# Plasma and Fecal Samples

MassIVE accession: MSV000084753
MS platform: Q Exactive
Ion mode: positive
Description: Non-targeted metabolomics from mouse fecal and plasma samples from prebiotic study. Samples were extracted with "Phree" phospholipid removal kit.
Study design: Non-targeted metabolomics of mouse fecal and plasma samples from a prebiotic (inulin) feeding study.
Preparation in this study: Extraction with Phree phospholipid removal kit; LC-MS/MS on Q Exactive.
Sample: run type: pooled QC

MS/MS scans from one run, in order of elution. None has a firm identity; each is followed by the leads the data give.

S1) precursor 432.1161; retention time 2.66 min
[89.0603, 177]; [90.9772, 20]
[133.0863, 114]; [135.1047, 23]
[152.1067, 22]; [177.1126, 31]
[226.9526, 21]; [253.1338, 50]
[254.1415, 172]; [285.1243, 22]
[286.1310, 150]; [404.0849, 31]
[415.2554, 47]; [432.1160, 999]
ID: Neutral losses: C2H4 to 404.0849. No formula scored well. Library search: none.

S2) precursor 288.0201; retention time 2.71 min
[92.0500, 162] [C6H6N+]; [93.0533, 179]
[108.0448, 357] [C6H6NO+]; [109.0481, 384]
[156.0114, 831] [C6H6NO2S+]; [157.0149, 999]
[158.0067, 118]; [159.0104, 129]
[288.0204, 413] [precursor]
ID: The ion is C10H11ClN3O3S+. Estimated probability 0.94.

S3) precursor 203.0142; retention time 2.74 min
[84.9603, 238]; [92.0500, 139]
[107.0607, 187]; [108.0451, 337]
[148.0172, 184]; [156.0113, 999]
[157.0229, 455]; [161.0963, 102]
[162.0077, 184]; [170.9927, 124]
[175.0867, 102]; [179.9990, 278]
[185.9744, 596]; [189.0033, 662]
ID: No formula scored well. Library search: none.

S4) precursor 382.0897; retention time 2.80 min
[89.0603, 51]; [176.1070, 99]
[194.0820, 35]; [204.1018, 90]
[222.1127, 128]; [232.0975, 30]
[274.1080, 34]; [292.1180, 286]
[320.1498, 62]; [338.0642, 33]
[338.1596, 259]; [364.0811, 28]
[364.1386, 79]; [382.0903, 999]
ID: No formula scored well. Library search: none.

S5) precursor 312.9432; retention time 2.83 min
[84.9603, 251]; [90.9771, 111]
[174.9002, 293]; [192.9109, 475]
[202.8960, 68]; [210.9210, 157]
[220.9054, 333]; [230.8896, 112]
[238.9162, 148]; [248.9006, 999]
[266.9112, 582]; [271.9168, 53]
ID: Likely inorganic or metal-containing ion. Estimated probability 0.80.

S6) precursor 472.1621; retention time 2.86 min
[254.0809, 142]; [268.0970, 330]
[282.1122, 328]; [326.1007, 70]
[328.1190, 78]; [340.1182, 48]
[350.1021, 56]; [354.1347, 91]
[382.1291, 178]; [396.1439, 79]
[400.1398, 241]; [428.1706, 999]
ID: Tentative formulas, best first: C24H26NO9+ (95% of fragment height). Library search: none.

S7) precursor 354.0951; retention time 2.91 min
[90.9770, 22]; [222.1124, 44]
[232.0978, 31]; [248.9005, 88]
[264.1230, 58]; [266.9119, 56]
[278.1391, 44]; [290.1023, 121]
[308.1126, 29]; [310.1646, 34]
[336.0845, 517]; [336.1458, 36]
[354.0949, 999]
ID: Neutral losses: H2O to 336.0845. Tentative formulas, best first: C17H17NNaO6+ (38% of fragment height); C14H21KNO7+ (36% of fragment height). If right, neutral C17H17NO6, [M+Na]+. Under C17H17NNaO6+: peaks explained: 336.0845 C17H15NNaO5+, 290.1023 C15H16NO5+, 232.0978 C13H14NO3+. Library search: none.

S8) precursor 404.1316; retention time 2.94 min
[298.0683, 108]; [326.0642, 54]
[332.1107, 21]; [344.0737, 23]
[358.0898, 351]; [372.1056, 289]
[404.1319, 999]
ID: Neutral losses: CH4O to 372.1056, C2H6O to 358.0898. Tentative formulas, best first: C24H22NO3S+ (84% of fragment height); C18H23NNaO8+ (84% of fragment height). Under C24H22NO3S+: main product ions: 372.1056 C23H18NO2S+, 358.0898 C22H16NO2S+, 344.0737 C21H14NO2S+, 332.1107 C21H18NOS+, 326.0642 C21H12NOS+, 298.0683 C20H12NS+. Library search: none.

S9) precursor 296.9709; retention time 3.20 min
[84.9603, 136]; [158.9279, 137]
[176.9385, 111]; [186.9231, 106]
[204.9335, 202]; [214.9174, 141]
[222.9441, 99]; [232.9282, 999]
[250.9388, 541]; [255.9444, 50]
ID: Likely inorganic or metal-containing ion. Estimated probability 0.80.

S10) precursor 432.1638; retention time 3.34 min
[89.0592, 87] [C4H9O2+]; [133.0861, 85] [C6H13O3+]
[188.1071, 64] [C12H14NO+]; [204.1021, 245] [C12H14NO2+]
[222.1126, 126] [C12H16NO3+]; [236.1280, 105] [C13H18NO3+]
[249.0367, 56] [C10H10NaO6+]; [309.0966, 65] [C15H17O7+]
[327.1080, 56] [C15H19O8+]; [332.1492, 53] [C18H22NO5+]
[338.1361, 55] [C18H21NNaO4+ (loss of C2H6O4)]; [354.1311, 85] [C18H21NNaO5+ (loss of C2H6O3)]
[400.1369, 999] [C19H23NNaO7+ (loss of CH4O)]; [432.1638, 228] [precursor]
ID: Ion C20H27NNaO8+, likely [M+Na]+ of C20H27NO8; structure open. This ion alone may not settle the call. Estimated probability 0.79.

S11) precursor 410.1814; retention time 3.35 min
[178.0862, 292] [C10H12NO2+]; [204.1019, 283] [C12H14NO2+]
[228.1019, 214] [C14H14NO2+]; [237.1358, 134] [C13H19NO3+•]
[256.0971, 195]; [272.0919, 168]
[300.0865, 440]; [304.1188, 211] [C16H18NO5+]
[318.1336, 167] [C17H20NO5+ (loss of C3H8O3)]; [332.1124, 269] [C17H18NO6+ (loss of C3H10O2)]
[346.1286, 252] [C18H20NO6+ (loss of C2H8O2)]; [350.1600, 999] [C18H24NO6+ (loss of C2H4O2)]
[378.1547, 409] [C19H24NO7+ (loss of CH4O)]; [382.1859, 531] [C19H28NO7+ (loss of CO)]
ID: Ion C20H28NO8+, likely [M+H]+ of C20H27NO8; structure open. Estimated probability 0.84.

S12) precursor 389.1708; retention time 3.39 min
[298.0709, 162]; [316.0817, 999] [C16H14NO6+ (loss of C4H11N)]
[344.1128, 171] [C18H18NO6+ (loss of C2H7N)]
ID: Ion formula probably C20H25N2O6+. Estimated probability 0.55.

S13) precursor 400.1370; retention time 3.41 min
[185.0423, 379] [C6H10NaO5+]; [188.1072, 112] [C12H14NO+]
[216.1021, 999] [C13H14NO2+]; [226.0842, 48] [C12H13NNaO2+]
[238.0837, 122] [C13H13NNaO2+]; [239.0917, 216] [C12H15O5+]
[240.0996, 61] [C13H15NNaO2+]; [400.1368, 343] [precursor]
ID: Ion C19H23NNaO7+, likely [M+Na]+ of C19H23NO7; structure open. Estimated probability 0.85.

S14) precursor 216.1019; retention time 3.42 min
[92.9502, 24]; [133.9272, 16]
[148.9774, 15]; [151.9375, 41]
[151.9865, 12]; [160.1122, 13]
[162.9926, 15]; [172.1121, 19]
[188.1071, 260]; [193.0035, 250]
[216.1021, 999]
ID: Ion formula probably C13H14NO2+.

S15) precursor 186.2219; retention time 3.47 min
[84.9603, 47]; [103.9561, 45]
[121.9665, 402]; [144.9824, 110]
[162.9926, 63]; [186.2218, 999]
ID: Ion formula probably C12H28N+.

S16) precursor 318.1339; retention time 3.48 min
[200.1067, 71] [C13H14NO+]; [212.9459, 62]
[228.1019, 85] [C14H14NO2+ (loss of C3H6O3)]; [230.9570, 66]
[272.0917, 600] [C15H14NO4+ (loss of C2H6O)]; [290.1024, 999] [C15H16NO5+ (loss of C2H4)]
[295.0724, 183]; [318.1334, 173] [precursor]
ID: Ion C17H20NO5+, likely [M+H]+ of C17H19NO5; structure open. Estimated probability 0.84.

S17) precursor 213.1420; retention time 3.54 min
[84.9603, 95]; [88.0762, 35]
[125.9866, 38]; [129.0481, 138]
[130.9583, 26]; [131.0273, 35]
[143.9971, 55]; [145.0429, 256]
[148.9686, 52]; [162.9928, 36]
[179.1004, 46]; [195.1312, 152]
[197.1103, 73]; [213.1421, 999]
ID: Neutral losses: H2O to 195.1312. No formula scored well. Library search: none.

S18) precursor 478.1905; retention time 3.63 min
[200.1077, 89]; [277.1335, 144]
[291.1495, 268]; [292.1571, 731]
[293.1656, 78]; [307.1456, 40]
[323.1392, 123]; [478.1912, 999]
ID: No formula scored well. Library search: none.

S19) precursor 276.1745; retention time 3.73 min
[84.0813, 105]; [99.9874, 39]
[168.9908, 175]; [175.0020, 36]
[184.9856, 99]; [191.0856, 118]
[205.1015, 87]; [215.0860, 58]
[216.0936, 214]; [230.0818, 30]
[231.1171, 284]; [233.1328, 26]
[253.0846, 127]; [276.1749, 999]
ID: Neutral losses: C2H7N to 231.1171. No formula scored well. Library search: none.

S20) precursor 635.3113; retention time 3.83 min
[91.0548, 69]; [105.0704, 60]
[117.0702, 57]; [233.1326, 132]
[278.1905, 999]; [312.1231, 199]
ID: Tentative formulas, best first: C39H43N2O6+ (97% of fragment height). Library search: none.

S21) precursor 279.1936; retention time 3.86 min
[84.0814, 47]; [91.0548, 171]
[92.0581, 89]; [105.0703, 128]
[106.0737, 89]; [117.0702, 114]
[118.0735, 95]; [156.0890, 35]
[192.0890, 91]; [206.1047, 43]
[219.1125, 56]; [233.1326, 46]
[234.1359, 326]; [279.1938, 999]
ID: Ion formula probably C20H24N+. What was isolated is the M+1 isotope of that ion.

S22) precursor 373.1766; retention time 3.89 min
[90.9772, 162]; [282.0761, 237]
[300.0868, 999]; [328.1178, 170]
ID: Tentative formulas, best first: C20H25N2O5+ (53% of fragment height). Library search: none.

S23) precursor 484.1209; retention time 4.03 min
[188.1078, 43]; [200.1091, 31] [C10H15FNO2+]
[202.1232, 94] [C13H16NO+]; [291.1494, 585] [C19H19N2O+]
[292.1570, 238] [C19H20N2O+•]; [307.1429, 86]
[323.1393, 505] [C19H19N2O3+]; [324.1480, 112]
[443.2534, 29]; [484.1209, 999] [precursor]
ID: Tentatively O=C(Nc1ccc(Cl)c(Cl)c1)NC1CCC(CCNC(=O)c2ccc(F)cc2)OC1CO (C22H24Cl2FN3O4, [M+H]+). Estimated probability 0.59.
Structure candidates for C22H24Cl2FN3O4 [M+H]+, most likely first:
  0.59 O=C(Nc1ccc(Cl)c(Cl)c1)NC1CCC(CCNC(=O)c2ccc(F)cc2)OC1CO
  0.41 something else

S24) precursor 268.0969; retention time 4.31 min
[90.9773, 35]; [158.9642, 11]
[184.1122, 48] [C13H14N+ (loss of C3O3)]; [212.1071, 129] [C14H14NO+ (loss of C2O2)]
[240.1020, 11] [C15H14NO2+ (loss of CO)]; [268.0969, 999] [precursor]
ID: Ion formula probably C16H14NO3+. Class: Coumarins and derivatives. Estimated probability 0.87.
Structure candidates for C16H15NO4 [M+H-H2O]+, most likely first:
  0.30 Coumarin 343, O=C(O)c1cc2cc3c4c(c2oc1=O)CCCN4CCC3
  0.70 something else

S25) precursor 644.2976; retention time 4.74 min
[268.0966, 999] [C16H14NO3+ (piece *C(=O)c1cc2cc3c4c(c2oc1=O)CCCN4CCC3)]; [286.1072, 171] [C16H16NO4+ (piece *OC(=O)c1cc2cc3c4c(c2oc1=O)CCCN4CCC3)]
[314.1385, 248] [C18H20NO4+]
ID: [2M+NH4]+ of C18H19NO4, probably Coumarin 314, CCOC(=O)c1cc2cc3c4c(c2oc1=O)CCCN4CCC3. Class: Coumarins and derivatives. This ion alone may not settle the call. Estimated probability 0.82.

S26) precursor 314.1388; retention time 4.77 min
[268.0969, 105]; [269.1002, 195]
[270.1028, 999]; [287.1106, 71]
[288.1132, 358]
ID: The ion is C18H20NO4+. Some main peaks are unassigned, so the spectrum may be mixed.

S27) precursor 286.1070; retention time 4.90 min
[268.0970, 999] [C16H14NO3+ (loss of H2O)]; [286.1074, 314] [precursor]
ID: [M+H]+ of C16H15NO4, probably Coumarin 343, O=C(O)c1cc2cc3c4c(c2oc1=O)CCCN4CCC3. Estimated probability 0.79.
Structure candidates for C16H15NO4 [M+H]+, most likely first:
  0.79 Coumarin 343, O=C(O)c1cc2cc3c4c(c2oc1=O)CCCN4CCC3
  0.21 something else

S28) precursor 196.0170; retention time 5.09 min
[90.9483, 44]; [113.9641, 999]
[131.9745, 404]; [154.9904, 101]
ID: Likely inorganic or metal-containing ion. Estimated probability 0.80.

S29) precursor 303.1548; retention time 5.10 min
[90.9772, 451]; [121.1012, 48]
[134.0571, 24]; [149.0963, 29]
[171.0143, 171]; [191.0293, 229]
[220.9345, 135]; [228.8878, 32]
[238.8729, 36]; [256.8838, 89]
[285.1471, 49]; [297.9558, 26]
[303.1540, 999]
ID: No formula scored well. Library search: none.
